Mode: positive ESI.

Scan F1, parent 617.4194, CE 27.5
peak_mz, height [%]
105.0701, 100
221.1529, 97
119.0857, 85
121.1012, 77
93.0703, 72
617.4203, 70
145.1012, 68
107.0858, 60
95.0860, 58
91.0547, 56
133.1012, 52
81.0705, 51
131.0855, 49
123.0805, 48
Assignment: Ion C40H57O5+, likely [M+H]+ of C40H56O5; structure open. (p = 0.86).
Fragment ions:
m/z 81.0705 C6H9+
m/z 91.0547 C7H7+
m/z 93.0703 C7H9+
m/z 95.0860 C7H11+
m/z 105.0701 C8H9+
m/z 107.0858 C8H11+
m/z 119.0857 C9H11+
m/z 121.1012 C9H13+
m/z 123.0805 C8H11O+
m/z 131.0855 C10H11+
m/z 133.1012 C10H13+
m/z 145.1012 C11H13+
m/z 221.1529 C14H21O2+
m/z 617.4203 C40H57O5+ precursor

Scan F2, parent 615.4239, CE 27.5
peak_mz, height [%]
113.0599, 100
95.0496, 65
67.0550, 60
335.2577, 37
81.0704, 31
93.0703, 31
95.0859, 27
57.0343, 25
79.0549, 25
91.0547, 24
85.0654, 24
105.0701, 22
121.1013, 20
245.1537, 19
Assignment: Low-mass fragments fit 121.1013 C9H13+, 113.0599 C6H9O2+, 105.0701 C8H9+, 95.0859 C7H11+, 95.0496 C6H7O+, 93.0703 C7H9+, 91.0547 C7H7+, 85.0654 C5H9O+, 81.0704 C6H9+. Often a marker: 91.0547 (benzyl or tropylium); isomers are possible.

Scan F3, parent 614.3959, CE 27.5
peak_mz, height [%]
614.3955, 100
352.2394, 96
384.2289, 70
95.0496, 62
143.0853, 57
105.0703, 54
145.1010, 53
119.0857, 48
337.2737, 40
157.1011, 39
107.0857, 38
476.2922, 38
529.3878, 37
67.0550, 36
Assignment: Low-mass fragments fit 157.1011 C12H13+, 145.1010 C11H13+, 143.0853 C11H11+, 119.0857 C9H11+, 107.0857 C8H11+, 105.0703 C8H9+, 95.0496 C6H7O+. Candidate ion formulas, none certain: C36H57NO5P+ (91% of fragment height).

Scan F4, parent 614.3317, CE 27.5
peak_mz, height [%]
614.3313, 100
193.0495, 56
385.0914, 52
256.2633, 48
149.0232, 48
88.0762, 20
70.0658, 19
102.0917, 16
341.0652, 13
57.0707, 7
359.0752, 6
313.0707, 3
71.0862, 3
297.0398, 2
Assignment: Candidate ion formulas, none certain: C34H48NO9+ (78% of fragment height). Assuming C34H48NO9+: main product ions: 385.0914 C20H17O8+, 341.0652 C18H13O7+, 313.0707 C17H13O6+, 297.0398 C16H9O6+, 256.2633 C16H34NO+, 193.0495 C10H9O4+, 149.0232 C8H5O3+, 71.0862 C5H11+, 57.0707 C4H9+.

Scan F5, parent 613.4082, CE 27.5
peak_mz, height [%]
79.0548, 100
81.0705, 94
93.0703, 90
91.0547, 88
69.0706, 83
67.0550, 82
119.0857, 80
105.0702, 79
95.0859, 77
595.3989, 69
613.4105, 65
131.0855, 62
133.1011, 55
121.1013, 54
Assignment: Mass differences fit H2O to 595.3989. Candidate ion formulas, none certain: C37H57O7+ (85% of fragment height); C30H62O10P+ (85% of fragment height). If right, neutral C37H56O7, [M+H]+. Assuming C37H57O7+: main product ions: 595.3989 C37H55O6+, 133.1011 C10H13+, 131.0855 C10H11+, 121.1013 C9H13+, 119.0857 C9H11+, 105.0702 C8H9+, 95.0859 C7H11+, 93.0703 C7H9+, 91.0547 C7H7+, 81.0705 C6H9+, 79.0548 C6H7+, 69.0706 C5H9+, 67.0550 C5H7+.

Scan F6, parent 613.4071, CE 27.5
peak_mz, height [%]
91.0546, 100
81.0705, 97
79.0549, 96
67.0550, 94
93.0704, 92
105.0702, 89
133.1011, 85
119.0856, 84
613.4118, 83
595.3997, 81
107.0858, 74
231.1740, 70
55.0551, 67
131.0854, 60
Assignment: Low-mass fragments fit 133.1011 C10H13+, 131.0854 C10H11+, 119.0856 C9H11+, 107.0858 C8H11+, 105.0702 C8H9+, 93.0704 C7H9+, 91.0546 C7H7+. Often a marker: 91.0546 (benzyl or tropylium); isomers are possible.

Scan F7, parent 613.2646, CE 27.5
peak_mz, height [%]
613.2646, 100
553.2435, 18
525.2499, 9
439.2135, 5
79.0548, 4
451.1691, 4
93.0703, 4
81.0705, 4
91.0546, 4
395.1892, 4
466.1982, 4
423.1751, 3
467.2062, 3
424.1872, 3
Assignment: Mass differences fit C2H4O2 to 553.2435. Low-mass fragments fit 93.0703 C7H9+, 91.0546 C7H7+, 81.0705 C6H9+, 79.0548 C6H7+. Often a marker: 91.0546 (benzyl or tropylium); isomers are possible.

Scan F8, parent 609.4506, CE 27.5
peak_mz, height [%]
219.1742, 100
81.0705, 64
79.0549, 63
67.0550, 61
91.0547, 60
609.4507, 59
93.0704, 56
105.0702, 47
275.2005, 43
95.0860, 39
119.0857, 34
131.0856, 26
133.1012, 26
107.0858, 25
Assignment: Best ion formula, uncertain: C39H61O5+.
Fragment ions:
m/z 67.0550 C5H7+
m/z 79.0549 C6H7+
m/z 81.0705 C6H9+
m/z 91.0547 C7H7+
m/z 93.0704 C7H9+
m/z 95.0860 C7H11+
m/z 105.0702 C8H9+
m/z 107.0858 C8H11+
m/z 119.0857 C9H11+
m/z 131.0856 C10H11+
m/z 133.1012 C10H13+
m/z 219.1742 C15H23O+
m/z 275.2005 C18H27O2+
m/z 609.4507 C39H61O5+ precursor

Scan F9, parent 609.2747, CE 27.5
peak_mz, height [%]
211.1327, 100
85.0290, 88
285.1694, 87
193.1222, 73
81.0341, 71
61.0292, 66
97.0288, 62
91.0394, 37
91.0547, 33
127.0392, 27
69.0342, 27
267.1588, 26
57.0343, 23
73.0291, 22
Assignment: Ion C27H45O15+, likely [M+H]+ of C27H44O15; structure open. (p = 0.86).
Fragment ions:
m/z 57.0343 C3H5O+
m/z 61.0292 C2H5O2+
m/z 69.0342 C4H5O+
m/z 73.0291 C3H5O2+
m/z 81.0341 C5H5O+
m/z 85.0290 C4H5O2+
m/z 91.0394 C3H7O3+
m/z 91.0547 C7H7+
m/z 97.0288 C5H5O2+
m/z 127.0392 C6H7O3+
m/z 193.1222 C12H17O2+
m/z 211.1327 C12H19O3+
m/z 267.1588 C15H23O4+
m/z 285.1694 C15H25O5+

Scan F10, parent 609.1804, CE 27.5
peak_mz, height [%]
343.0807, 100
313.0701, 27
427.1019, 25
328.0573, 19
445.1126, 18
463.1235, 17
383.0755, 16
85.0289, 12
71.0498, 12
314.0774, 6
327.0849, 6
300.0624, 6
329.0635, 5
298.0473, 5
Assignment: [M+H]+ of C28H32O15; a weak lead is COc1cc(-c2cc(=O)c3c(O)c(C4OC(CO)C(O)C(O)C4OC4OC(C)C(O)C(O)C4O)c(O)cc3o2)ccc1O or something close to it. Class: Flavonoids. (p = 0.51).
Fragment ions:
m/z 71.0498 C4H7O+
m/z 85.0289 C4H5O2+
m/z 313.0701 C17H13O6+
m/z 328.0573 C17H12O7+•
m/z 343.0807 C18H15O7+
m/z 383.0755 C20H15O8+
m/z 427.1019 C22H19O9+
m/z 445.1126 C22H21O10+
m/z 463.1235 C22H23O11+

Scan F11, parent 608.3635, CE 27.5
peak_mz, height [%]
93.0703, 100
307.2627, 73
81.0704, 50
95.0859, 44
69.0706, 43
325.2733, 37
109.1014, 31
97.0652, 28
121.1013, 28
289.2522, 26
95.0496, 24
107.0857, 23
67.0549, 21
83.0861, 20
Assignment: Best ion formula, uncertain: C29H54NO12+. (p = 0.56).
Fragment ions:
m/z 67.0549 C5H7+
m/z 69.0706 C5H9+
m/z 81.0704 C6H9+
m/z 83.0861 C6H11+
m/z 93.0703 C7H9+
m/z 95.0496 C6H7O+
m/z 95.0859 C7H11+
m/z 97.0652 C6H9O+
m/z 107.0857 C8H11+
m/z 109.1014 C8H13+
m/z 121.1013 C9H13+
m/z 289.2522 C20H33O+
m/z 307.2627 C20H35O2+
m/z 325.2733 C20H37O3+

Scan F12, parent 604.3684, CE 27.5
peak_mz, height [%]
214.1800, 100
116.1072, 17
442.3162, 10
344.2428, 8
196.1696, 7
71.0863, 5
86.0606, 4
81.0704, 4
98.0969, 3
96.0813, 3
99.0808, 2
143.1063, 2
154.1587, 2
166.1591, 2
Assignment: Best ion formula, uncertain: C30H54NO11+. (p = 0.56).
Fragment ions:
m/z 71.0863 C5H11+
m/z 86.0606 C4H8NO+
m/z 116.1072 C6H14NO+
m/z 196.1696 C12H22NO+
m/z 214.1800 C12H24NO2+
m/z 344.2428 C18H34NO5+
m/z 442.3162 C24H44NO6+

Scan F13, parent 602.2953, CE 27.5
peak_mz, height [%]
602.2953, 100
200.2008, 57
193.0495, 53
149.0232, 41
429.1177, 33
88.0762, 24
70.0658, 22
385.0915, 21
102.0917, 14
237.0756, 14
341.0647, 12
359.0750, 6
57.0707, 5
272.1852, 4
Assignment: Low-mass fragments fit 149.0232 C8H5O3+, 102.0917 C5H12NO+, 88.0762 C4H10NO+. Often a marker: 149.0232 (phthalate); isomers are possible.

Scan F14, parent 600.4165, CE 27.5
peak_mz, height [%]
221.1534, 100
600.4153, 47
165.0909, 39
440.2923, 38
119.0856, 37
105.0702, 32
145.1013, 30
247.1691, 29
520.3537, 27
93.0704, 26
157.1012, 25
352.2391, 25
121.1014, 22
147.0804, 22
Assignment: Low-mass fragments fit 157.1012 C12H13+, 145.1013 C11H13+, 121.1014 C9H13+, 119.0856 C9H11+, 105.0702 C8H9+, 93.0704 C7H9+.

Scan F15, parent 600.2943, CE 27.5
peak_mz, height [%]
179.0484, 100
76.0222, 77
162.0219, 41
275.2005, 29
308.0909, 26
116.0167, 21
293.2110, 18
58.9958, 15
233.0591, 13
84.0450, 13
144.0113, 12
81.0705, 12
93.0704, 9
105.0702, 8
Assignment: Best ion formula, uncertain: C28H46N3O9S+. Class: Carboxylic acids and derivatives. (p = 0.86).
Fragment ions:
m/z 58.9958 C2H3S+
m/z 76.0222 C2H6NS+
m/z 81.0705 C6H9+
m/z 84.0450 C4H6NO+
m/z 93.0704 C7H9+
m/z 105.0702 C8H9+
m/z 116.0167 C4H6NOS+
m/z 144.0113 C5H6NO2S+
m/z 162.0219 C5H8NO3S+
m/z 275.2005 C18H27O2+
m/z 293.2110 C18H29O3+
m/z 308.0909 C10H18N3O6S+

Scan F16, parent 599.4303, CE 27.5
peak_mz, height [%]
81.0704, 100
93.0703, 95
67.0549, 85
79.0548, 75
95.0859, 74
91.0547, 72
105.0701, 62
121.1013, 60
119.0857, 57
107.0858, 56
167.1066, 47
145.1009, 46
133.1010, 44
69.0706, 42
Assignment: Low-mass fragments fit 145.1009 C11H13+, 133.1010 C10H13+, 121.1013 C9H13+, 119.0857 C9H11+, 107.0858 C8H11+, 105.0701 C8H9+, 95.0859 C7H11+, 93.0703 C7H9+, 91.0547 C7H7+, 81.0704 C6H9+, 79.0548 C6H7+. Often a marker: 91.0547 (benzyl or tropylium); isomers are possible.

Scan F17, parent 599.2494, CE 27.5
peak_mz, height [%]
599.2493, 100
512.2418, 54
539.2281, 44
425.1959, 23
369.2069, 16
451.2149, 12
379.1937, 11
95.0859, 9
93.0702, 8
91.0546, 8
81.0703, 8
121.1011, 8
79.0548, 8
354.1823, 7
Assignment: Low-mass fragments fit 121.1011 C9H13+, 95.0859 C7H11+, 93.0702 C7H9+, 91.0546 C7H7+, 81.0703 C6H9+, 79.0548 C6H7+.

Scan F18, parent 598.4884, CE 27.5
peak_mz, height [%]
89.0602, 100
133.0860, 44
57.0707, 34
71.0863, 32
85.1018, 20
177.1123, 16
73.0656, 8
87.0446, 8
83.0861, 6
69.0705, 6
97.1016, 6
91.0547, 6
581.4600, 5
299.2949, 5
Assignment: [M+NH4]+ of C31H64O9; a weak lead is CCCCCCCCCCCCCCCOCCOCCOCCOCCOCCOCCOCCOCCO or something close to it. (p = 0.63).
Fragment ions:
m/z 57.0707 C4H9+
m/z 69.0705 C5H9+
m/z 71.0863 C5H11+
m/z 73.0656 C4H9O+
m/z 83.0861 C6H11+
m/z 85.1018 C6H13+
m/z 87.0446 C4H7O2+
m/z 91.0547 C7H7+
m/z 97.1016 C7H13+
m/z 299.2949 C19H39O2+
Ranked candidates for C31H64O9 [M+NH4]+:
CCCCCCCCCCCCCCCOCCOCCOCCOCCOCCOCCOCCOCCO 63%
something else 37%

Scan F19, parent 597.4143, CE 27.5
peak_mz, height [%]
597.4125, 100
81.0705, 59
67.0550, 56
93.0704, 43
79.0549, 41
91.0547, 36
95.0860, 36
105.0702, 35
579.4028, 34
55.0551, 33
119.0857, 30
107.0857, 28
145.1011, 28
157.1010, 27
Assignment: Low-mass fragments fit 157.1010 C12H13+, 145.1011 C11H13+, 119.0857 C9H11+, 107.0857 C8H11+, 105.0702 C8H9+, 95.0860 C7H11+, 93.0704 C7H9+, 91.0547 C7H7+, 81.0705 C6H9+. Often a marker: 91.0547 (benzyl or tropylium); isomers are possible.

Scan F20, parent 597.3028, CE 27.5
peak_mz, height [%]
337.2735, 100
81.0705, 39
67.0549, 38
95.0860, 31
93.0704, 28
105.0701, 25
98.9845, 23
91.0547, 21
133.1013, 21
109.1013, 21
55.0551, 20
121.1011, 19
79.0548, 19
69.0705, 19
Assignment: Tentatively the lipid LPI 18:2 (C27H49O12P, [M+H]+). (p = 0.57).
Fragment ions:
m/z 55.0551 C4H7+
m/z 67.0549 C5H7+
m/z 69.0705 C5H9+
m/z 79.0548 C6H7+
m/z 81.0705 C6H9+
m/z 91.0547 C7H7+
m/z 93.0704 C7H9+
m/z 95.0860 C7H11+
m/z 98.9845 H4O4P+
m/z 105.0701 C8H9+
m/z 109.1013 C8H13+
m/z 121.1011 C9H13+
m/z 133.1013 C10H13+
m/z 337.2735 C21H37O3+

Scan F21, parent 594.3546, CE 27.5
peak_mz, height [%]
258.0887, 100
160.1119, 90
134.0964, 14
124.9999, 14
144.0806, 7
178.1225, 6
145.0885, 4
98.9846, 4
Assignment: Candidate ion formulas, none certain: C32H53NO7P+ (97% of fragment height). If right, neutral C32H52NO7P, [M+H]+. Assuming C32H53NO7P+: fragment formulas: 258.0887 C11H17NO4P+, 178.1225 C11H16NO+, 160.1119 C11H14N+, 144.0806 C10H10N+, 134.0964 C9H12N+, 124.9999 C2H6O4P+.

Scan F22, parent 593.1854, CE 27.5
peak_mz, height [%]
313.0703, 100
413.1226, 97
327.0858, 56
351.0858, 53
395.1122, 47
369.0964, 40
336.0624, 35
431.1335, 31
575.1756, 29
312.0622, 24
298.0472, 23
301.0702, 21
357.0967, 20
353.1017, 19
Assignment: Ion C28H33O14+, likely [M+H]+ of C28H32O14; structure open. Class: Flavonoids. (p = 0.94).
Fragment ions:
m/z 298.0472 C16H10O6+•
m/z 301.0702 C16H13O6+
m/z 313.0703 C17H13O6+
m/z 327.0858 C18H15O6+
m/z 336.0624 C19H12O6+•
m/z 351.0858 C20H15O6+
m/z 353.1017 C20H17O6+
m/z 357.0967 C19H17O7+
m/z 369.0964 C20H17O7+
m/z 395.1122 C22H19O7+
m/z 413.1226 C22H21O8+
m/z 431.1335 C22H23O9+
m/z 575.1756 C28H31O13+ loss of H2O
Ranked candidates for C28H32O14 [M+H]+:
COc1cc(-c2cc(=O)c3c(O)c(C4CC(O)C(O)C(C)O4)c(OC4OC(CO)C(O)C(O)C4O)cc3o2)ccc1O 18%
Torosaflavone B 3'-O-glucopyranoside, COc1ccc(-c2cc(=O)c3c(O)c(C4CC(O)C(O)C(C)O4)c(O)cc3o2)cc1OC1OC(CO)C(O)C(O)C1O 5%
something else 77%

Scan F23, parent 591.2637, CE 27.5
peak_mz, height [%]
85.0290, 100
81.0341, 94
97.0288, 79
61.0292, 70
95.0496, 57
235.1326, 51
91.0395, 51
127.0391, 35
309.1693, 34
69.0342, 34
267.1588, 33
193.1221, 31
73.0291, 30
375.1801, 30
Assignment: Ion C27H43O14+, likely [M+H]+ of C27H42O14; structure open. (p = 0.72).
Fragment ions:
m/z 61.0292 C2H5O2+
m/z 69.0342 C4H5O+
m/z 73.0291 C3H5O2+
m/z 81.0341 C5H5O+
m/z 85.0290 C4H5O2+
m/z 91.0395 C3H7O3+
m/z 95.0496 C6H7O+
m/z 97.0288 C5H5O2+
m/z 127.0391 C6H7O3+
m/z 193.1221 C12H17O2+
m/z 235.1326 C14H19O3+
m/z 267.1588 C15H23O4+
m/z 309.1693 C17H25O5+

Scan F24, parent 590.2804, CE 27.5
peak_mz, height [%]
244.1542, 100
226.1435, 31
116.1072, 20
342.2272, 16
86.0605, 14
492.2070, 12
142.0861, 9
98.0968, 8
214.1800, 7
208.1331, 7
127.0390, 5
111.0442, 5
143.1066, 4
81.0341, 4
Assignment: Best ion formula, uncertain: C27H44NO13+. (p = 0.81).
Fragment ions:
m/z 81.0341 C5H5O+
m/z 86.0605 C4H8NO+
m/z 98.0968 C6H12N+
m/z 111.0442 C6H7O2+
m/z 116.1072 C6H14NO+
m/z 127.0390 C6H7O3+
m/z 142.0861 C7H12NO2+
m/z 143.1066 C8H15O2+
m/z 208.1331 C12H18NO2+
m/z 214.1800 C12H24NO2+
m/z 226.1435 C12H20NO3+
m/z 244.1542 C12H22NO4+
m/z 342.2272 C18H32NO5+
m/z 492.2070 C21H34NO12+ loss of C6H10O

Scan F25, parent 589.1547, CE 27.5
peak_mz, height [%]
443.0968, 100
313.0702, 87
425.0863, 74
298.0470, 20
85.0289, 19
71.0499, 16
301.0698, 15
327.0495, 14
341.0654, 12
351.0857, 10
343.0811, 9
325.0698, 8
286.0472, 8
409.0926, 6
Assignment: Ion C28H29O14+, likely [M+H]+ of C28H28O14; structure open. Class: Flavonoids. (p = 0.74).
Fragment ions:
m/z 71.0499 C4H7O+
m/z 85.0289 C4H5O2+
m/z 298.0470 C16H10O6+•
m/z 313.0702 C17H13O6+
m/z 327.0495 C17H11O7+
m/z 341.0654 C18H13O7+
m/z 343.0811 C18H15O7+
m/z 351.0857 C20H15O6+
m/z 409.0926 C22H17O8+
m/z 425.0863 C22H17O9+
m/z 443.0968 C22H19O10+

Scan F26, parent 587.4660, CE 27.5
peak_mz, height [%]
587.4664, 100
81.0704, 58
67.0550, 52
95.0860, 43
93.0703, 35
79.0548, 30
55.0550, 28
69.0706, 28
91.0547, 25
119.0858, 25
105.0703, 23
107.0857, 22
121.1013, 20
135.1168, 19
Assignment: Best ion formula, uncertain: C37H63O5+.
Fragment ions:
m/z 55.0550 C4H7+
m/z 67.0550 C5H7+
m/z 69.0706 C5H9+
m/z 79.0548 C6H7+
m/z 81.0704 C6H9+
m/z 91.0547 C7H7+
m/z 93.0703 C7H9+
m/z 95.0860 C7H11+
m/z 105.0703 C8H9+
m/z 107.0857 C8H11+
m/z 119.0858 C9H11+
m/z 121.1013 C9H13+
m/z 135.1168 C10H15+
m/z 587.4664 C37H63O5+ precursor

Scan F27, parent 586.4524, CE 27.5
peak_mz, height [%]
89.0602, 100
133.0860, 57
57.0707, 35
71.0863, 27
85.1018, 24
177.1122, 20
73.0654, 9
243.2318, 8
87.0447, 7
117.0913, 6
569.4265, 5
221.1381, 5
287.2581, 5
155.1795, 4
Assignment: [M+NH4]+ of C29H60O10; a weak lead is CCCCCCCCCCCOCCOCCOCCOCCOCCOCCOCCOCCOCCO or something close to it. (p = 0.62).
Fragment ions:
m/z 57.0707 C4H9+
m/z 71.0863 C5H11+
m/z 73.0654 C4H9O+
m/z 85.1018 C6H13+
m/z 87.0447 C4H7O2+
m/z 89.0602 C4H9O2+
m/z 117.0913 C6H13O2+
m/z 133.0860 C6H13O3+
m/z 155.1795 C11H23+
m/z 177.1122 C8H17O4+
m/z 221.1381 C10H21O5+
m/z 243.2318 C15H31O2+
m/z 287.2581 C17H35O3+
m/z 569.4265 C29H61O10+ loss of NH3
Ranked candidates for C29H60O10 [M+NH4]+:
CCCCCCCCCCCOCCOCCOCCOCCOCCOCCOCCOCCOCCO 62%
something else 38%

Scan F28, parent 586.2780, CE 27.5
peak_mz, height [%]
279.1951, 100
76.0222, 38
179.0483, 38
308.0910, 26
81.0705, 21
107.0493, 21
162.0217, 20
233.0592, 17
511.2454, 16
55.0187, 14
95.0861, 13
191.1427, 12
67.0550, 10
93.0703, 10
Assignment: Low-mass fragments fit 107.0493 C7H7O+, 95.0861 C7H11+, 93.0703 C7H9+.

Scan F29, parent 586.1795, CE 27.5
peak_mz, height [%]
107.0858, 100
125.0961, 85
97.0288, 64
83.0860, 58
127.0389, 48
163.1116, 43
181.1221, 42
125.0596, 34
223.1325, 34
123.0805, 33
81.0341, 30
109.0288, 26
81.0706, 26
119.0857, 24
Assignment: Low-mass fragments fit 163.1116 C11H15O+, 127.0389 C6H7O3+, 125.0961 C8H13O+, 125.0596 C7H9O2+, 123.0805 C8H11O+, 119.0857 C9H11+, 109.0288 C6H5O2+, 107.0858 C8H11+, 97.0288 C5H5O2+, 83.0860 C6H11+, 81.0341 C5H5O+. Candidate ion formulas, none certain: C22H36NO15S+ (92% of fragment height).

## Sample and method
Organism listed for the study: Oenanthe javanica
Mass spectrometer: Q Exactive
Title: Reference metabolome of Oenanthe javanica, several tissues, redundant spectra removed
